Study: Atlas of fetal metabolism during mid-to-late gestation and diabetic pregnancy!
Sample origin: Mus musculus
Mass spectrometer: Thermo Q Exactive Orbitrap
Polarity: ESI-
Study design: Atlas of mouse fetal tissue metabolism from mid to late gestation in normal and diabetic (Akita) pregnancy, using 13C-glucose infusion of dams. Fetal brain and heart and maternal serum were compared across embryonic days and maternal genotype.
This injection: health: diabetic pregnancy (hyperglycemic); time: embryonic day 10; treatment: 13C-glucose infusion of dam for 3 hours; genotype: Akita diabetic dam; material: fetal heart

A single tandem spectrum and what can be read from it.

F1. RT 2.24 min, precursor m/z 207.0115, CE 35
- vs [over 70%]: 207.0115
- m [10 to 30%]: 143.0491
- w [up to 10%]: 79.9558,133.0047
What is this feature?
Tentative composition C10H7O3S-.
